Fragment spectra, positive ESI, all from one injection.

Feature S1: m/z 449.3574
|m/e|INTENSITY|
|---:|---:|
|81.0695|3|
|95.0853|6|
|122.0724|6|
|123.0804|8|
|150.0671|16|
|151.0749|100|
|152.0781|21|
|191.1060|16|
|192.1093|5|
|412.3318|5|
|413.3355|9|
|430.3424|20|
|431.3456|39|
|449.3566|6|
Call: Mass differences fit H2O to 431.3456. Low-mass fragments fit 123.0804 C8H11O+, 95.0853 C7H11+. No confident formula. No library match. Retention time: 8.4 min.

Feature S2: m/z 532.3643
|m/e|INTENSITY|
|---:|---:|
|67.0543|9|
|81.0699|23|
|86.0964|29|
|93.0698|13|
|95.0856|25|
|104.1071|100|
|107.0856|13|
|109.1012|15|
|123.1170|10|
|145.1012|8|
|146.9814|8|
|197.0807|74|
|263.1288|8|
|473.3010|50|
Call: Best ion formula, uncertain: C31H50NO6+. Class: Prenol lipids. A better scan would help confirm this. (p = 0.90). Retention time: 8.5 min.

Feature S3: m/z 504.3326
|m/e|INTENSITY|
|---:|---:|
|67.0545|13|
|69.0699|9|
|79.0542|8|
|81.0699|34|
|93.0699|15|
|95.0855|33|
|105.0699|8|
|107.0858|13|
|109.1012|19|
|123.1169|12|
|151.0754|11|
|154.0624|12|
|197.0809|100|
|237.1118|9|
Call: Main product ions: 197.0809 C10H13O4+, 81.0699 C6H9+. C29H46NO6+; most likely C29H42O6 as [M+NH4]+. No structure assigned. (p = 0.87). Retention time: 8.5 min.

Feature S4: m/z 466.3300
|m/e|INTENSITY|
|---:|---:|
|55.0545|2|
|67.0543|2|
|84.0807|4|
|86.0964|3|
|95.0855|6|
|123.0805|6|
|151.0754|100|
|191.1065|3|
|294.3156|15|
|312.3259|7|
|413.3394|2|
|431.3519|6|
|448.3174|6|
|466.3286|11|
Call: Main product ions: 312.3259 C20H42NO+, 294.3156 C20H40N+, 151.0754 C9H11O2+. A weak lead: LPE O-18:1, C23H48NO6P, [M+H]+. (p = 0.69). Retention time: 8.5 min.

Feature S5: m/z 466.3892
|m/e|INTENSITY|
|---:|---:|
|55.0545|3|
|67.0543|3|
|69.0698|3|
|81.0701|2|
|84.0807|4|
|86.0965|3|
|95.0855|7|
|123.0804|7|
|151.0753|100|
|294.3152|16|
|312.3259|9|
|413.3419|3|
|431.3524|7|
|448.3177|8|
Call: Low-mass fragments fit 123.0804 C8H11O+, 95.0855 C7H11+. Candidate ion formulas, none certain: C28H52NO4+ (score 0.87, explains 86%). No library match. Retention time: 8.5 min.

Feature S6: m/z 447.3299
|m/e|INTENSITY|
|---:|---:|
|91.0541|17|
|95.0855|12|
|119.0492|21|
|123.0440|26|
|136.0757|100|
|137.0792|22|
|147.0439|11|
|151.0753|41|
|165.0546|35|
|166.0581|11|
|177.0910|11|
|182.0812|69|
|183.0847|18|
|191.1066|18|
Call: Low-mass fragments fit 136.0757 C8H10NO+, 123.0440 C7H7O2+, 95.0855 C7H11+, 91.0541 C7H7+. Often a marker: 136.0757 (tyrosine immonium), 91.0541 (benzyl or tropylium); isomers are possible. No confident formula. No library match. Retention time: 8.5 min.

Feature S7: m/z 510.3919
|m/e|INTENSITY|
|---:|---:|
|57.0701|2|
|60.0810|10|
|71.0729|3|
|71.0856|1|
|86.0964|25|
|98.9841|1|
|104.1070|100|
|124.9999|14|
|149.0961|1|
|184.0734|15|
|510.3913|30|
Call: Main product ions: 184.0734 C5H15NO4P+, 124.9999 C2H6O4P+, 104.1070 C5H14NO+, 86.0964 C5H12N+, 60.0810 C3H10N+. C26H57NO6P+; most likely C26H56NO6P as [M+H]+. No structure assigned. Class: Glycerophospholipids. (p = 0.91). Retention time: 8.5 min.

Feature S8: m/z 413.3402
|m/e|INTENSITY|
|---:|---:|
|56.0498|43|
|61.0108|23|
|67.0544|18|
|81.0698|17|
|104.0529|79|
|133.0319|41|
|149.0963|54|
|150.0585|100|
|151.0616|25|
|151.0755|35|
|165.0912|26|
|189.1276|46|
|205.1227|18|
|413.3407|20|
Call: Best ion formula, uncertain: C28H45O2+. A better scan would help confirm this. Some main peaks are unassigned, so the spectrum may be mixed. Retention time: 8.5 min.

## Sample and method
Species: Mus musculus
Acquired on: Q Exactive
Study: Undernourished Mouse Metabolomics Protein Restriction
